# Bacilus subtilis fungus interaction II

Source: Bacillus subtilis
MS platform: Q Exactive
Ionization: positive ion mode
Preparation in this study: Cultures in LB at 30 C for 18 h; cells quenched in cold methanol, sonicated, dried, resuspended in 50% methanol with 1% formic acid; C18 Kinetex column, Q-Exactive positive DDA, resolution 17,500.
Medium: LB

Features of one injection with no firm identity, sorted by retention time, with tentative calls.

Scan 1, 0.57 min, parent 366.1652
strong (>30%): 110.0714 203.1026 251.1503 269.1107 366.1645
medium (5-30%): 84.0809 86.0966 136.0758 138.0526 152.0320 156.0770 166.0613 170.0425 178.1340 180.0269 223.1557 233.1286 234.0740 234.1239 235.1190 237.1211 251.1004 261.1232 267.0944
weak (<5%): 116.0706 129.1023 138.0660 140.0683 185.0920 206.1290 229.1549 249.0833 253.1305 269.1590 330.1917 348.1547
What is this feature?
Likely formula C15H25N3O6 ([M+Na]+, ion C15H25N3NaO6+). (p = 0.79).
Chance of each structure for C15H25N3O6 [M+Na]+: 0.49 Pro-Glu-Val, CC(C)C(NC(=O)C(CCC(=O)O)NC(=O)C1CCCN1)C(=O)O; 0.51 none of these
Fragment ions: 84.0809: C5H10N+; 86.0966: C5H12N+; 110.0714: C5H8N3+; 116.0706: C5H10NO2+; 129.1023: C6H13N2O+; 136.0758: C8H10NO+; 138.0526: C5H9NNaO2+; 138.0660: C6H8N3O+; 140.0683: C5H11NNaO2+; 152.0320: C5H7NNaO3+; 156.0770: C6H10N3O2+; 166.0613: C7H8N3O2+; 170.0425: C5H9NNaO4+ (loss of C10H16N2O2); 178.1340: C10H16N3+ (loss of C5H9NaO6); 180.0269: C6H7NNaO4+ (loss of C9H18N2O2); 203.1026: C8H15N2O4+ (loss of C7H10NNaO2); 229.1549: C11H21N2O3+ (loss of C4H4NNaO3); 233.1286: C13H17N2O2+ (loss of C2H8NNaO4); 234.0740: C10H13NNaO4+ (loss of C5H12N2O2); 234.1239: C12H16N3O2+ (loss of C3H9NaO4); 237.1211: C10H18N2NaO3+ (loss of C5H7NO3); 251.1004: C10H16N2NaO4+ (loss of C5H9NO2); 261.1232: C14H17N2O3+ (loss of CH8NNaO3); 269.1107: C10H18N2NaO5+ (loss of C5H7NO); 348.1547: C15H23N3NaO5+ (loss of H2O); 366.1645: C15H25N3NaO6+ precursor

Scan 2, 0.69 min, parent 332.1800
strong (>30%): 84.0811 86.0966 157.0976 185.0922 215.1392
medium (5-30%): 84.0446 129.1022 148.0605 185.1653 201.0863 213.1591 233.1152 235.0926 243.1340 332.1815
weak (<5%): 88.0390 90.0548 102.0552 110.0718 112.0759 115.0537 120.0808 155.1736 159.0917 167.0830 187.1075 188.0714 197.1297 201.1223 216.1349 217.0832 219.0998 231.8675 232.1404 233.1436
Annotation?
Low-mass fragments fit 148.0605 C5H10NO4+, 129.1022 C6H13N2O+, 86.0966 C5H12N+, 84.0811 C5H10N+, 84.0446 C4H6NO+. Commonly read as 86.0966 (leucine or isoleucine immonium), 84.0811 (lysine or pipecolate immonium), though other structures fit. No formula scored well. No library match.

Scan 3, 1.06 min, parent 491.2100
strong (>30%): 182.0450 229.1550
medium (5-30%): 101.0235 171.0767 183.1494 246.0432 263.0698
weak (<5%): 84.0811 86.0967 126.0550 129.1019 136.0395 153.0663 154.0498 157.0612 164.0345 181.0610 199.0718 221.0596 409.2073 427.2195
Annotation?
Ion formula probably C21H32N4NaO8+. Another ion of the same compound would help confirm this. (p = 0.88).
Fragment ions: 101.0235: C4H5O3+; 154.0498: C7H8NO3+; 171.0767: C7H11N2O3+; 182.0450: C8H8NO4+; 183.1494: C10H19N2O+; 229.1550: C11H21N2O3+; 263.0698: C17H11O3+
